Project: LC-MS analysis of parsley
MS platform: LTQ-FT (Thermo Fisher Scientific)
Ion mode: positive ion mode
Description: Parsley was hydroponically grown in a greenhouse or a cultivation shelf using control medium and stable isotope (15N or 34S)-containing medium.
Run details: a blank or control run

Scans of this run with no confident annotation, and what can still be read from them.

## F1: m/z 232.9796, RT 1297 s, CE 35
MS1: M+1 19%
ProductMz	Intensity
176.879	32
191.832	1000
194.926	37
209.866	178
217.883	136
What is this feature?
Reads as inorganic or metal-containing ion. A better scan would help confirm this.

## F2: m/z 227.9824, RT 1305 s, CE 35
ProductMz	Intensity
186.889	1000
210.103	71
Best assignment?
Reads as inorganic or metal-containing ion. The spectrum may be mixed.

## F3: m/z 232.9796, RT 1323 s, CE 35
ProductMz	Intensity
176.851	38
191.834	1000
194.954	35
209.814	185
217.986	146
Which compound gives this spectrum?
Reads as inorganic or metal-containing ion. A better scan would help confirm this. The spectrum may be mixed.

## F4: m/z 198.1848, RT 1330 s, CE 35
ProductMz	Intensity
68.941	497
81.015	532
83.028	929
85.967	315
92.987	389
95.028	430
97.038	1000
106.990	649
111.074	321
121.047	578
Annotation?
Best ion formula, uncertain: C12H24NO+. Some main peaks are unassigned, so the spectrum may be mixed.

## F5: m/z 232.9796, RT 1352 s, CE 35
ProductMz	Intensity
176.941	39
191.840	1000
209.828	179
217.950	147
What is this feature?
Reads as inorganic or metal-containing ion. The spectrum may be mixed.

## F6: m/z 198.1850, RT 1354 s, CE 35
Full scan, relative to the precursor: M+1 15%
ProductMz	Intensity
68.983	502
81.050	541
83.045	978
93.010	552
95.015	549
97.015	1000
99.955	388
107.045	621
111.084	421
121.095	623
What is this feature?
Best ion formula, uncertain: C12H24NO+. Some main peaks are unassigned, so the spectrum may be mixed.

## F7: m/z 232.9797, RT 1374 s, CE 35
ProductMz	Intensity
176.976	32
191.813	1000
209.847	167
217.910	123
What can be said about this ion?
Reads as inorganic or metal-containing ion. A better scan would help confirm this.

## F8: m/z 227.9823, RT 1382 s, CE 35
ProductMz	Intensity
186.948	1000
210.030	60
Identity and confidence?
Reads as inorganic or metal-containing ion.

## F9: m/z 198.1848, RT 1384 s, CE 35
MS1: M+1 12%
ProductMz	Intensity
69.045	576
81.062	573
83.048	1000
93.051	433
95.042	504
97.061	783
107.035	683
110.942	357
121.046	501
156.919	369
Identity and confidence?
Best ion formula, uncertain: C12H24NO+. Some main peaks are unassigned, so the spectrum may be mixed.

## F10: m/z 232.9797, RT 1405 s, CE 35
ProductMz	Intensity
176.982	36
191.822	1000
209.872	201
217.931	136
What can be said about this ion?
Reads as inorganic or metal-containing ion. A better scan would help confirm this.

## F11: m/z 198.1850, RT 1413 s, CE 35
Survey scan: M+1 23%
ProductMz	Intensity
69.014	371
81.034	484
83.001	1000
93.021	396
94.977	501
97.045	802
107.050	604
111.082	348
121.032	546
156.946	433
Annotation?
Formula: undetermined. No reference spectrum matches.

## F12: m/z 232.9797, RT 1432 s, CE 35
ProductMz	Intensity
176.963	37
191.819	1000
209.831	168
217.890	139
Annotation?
Reads as inorganic or metal-containing ion.

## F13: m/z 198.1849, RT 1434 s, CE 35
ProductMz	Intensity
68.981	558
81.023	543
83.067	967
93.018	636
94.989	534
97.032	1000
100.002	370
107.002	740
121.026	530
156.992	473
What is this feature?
Formula: undetermined. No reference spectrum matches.

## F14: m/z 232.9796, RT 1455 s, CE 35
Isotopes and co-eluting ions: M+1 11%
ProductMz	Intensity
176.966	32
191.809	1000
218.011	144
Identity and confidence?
Reads as inorganic or metal-containing ion. A better scan would help confirm this.

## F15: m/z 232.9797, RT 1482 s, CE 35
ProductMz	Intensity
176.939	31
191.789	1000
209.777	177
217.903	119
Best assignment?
Reads as inorganic or metal-containing ion. A better scan would help confirm this.

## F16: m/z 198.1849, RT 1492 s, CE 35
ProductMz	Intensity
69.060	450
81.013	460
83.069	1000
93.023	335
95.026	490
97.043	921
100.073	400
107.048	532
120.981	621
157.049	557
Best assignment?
Best ion formula, uncertain: C12H24NO+. Some main peaks are unassigned, so the spectrum may be mixed.

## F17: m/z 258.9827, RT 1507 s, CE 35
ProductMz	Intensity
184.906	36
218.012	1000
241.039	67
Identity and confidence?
Best ion formula, uncertain: C7H8BrN4O2+. Some main peaks are unassigned, so the spectrum may be mixed.

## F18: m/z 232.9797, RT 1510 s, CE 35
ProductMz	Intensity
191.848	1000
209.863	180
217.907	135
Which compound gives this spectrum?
Reads as inorganic or metal-containing ion. A better scan would help confirm this.

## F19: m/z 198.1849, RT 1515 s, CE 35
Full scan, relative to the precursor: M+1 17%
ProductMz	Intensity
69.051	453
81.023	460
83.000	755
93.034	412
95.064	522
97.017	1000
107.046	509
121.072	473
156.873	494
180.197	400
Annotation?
Formula: undetermined. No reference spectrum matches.

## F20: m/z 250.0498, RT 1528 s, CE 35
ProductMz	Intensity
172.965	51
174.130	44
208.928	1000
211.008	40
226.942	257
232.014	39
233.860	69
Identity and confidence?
Reads as inorganic or metal-containing ion.

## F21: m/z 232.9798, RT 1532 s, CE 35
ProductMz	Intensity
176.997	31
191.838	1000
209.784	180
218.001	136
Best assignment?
Reads as inorganic or metal-containing ion. A better scan would help confirm this.

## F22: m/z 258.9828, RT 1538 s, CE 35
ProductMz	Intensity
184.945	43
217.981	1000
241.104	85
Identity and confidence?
Reads as inorganic or metal-containing ion.

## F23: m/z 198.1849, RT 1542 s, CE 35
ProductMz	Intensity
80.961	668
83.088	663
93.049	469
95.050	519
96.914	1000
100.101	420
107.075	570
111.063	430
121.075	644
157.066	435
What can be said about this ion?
Best ion formula, uncertain: C12H24NO+. Some main peaks are unassigned, so the spectrum may be mixed.

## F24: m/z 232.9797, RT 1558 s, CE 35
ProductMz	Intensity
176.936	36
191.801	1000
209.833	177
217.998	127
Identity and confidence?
Reads as inorganic or metal-containing ion.

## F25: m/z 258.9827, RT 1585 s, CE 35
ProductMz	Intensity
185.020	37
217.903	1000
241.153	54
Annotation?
Best ion formula, uncertain: C7H8BrN4O2+. Some main peaks are unassigned, so the spectrum may be mixed.

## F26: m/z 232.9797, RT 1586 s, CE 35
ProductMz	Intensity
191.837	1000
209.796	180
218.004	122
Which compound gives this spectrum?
Reads as inorganic or metal-containing ion.

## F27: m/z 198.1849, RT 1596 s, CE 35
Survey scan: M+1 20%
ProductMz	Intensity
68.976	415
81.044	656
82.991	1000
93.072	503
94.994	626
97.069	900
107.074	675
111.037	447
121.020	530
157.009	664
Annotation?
Best ion formula, uncertain: C12H24NO+. A better scan would help confirm this. Some main peaks are unassigned, so the spectrum may be mixed.

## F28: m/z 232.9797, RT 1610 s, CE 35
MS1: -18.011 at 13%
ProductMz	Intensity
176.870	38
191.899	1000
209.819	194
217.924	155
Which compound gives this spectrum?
Reads as inorganic or metal-containing ion.

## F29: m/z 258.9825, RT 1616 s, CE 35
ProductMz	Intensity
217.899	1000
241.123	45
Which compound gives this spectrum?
Best ion formula, uncertain: C7H8BrN4O2+. Some main peaks are unassigned, so the spectrum may be mixed.

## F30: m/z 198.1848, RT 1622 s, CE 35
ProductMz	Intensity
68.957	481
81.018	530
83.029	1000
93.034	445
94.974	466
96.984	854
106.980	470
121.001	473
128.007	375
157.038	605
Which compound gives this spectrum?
Best ion formula, uncertain: C12H24NO+. Some main peaks are unassigned, so the spectrum may be mixed.

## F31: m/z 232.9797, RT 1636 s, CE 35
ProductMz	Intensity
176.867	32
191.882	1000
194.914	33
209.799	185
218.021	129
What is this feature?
Reads as inorganic or metal-containing ion. A better scan would help confirm this.

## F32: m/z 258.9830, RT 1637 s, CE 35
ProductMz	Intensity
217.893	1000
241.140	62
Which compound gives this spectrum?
Best ion formula, uncertain: C7H8BrN4O2+. Some main peaks are unassigned, so the spectrum may be mixed.

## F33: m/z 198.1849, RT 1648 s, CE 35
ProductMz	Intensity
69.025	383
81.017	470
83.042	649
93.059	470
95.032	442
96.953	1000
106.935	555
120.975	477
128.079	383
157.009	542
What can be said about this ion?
Best ion formula, uncertain: C12H24NO+. Some main peaks are unassigned, so the spectrum may be mixed.

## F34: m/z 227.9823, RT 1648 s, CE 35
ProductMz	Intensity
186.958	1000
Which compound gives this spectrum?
Reads as inorganic or metal-containing ion.
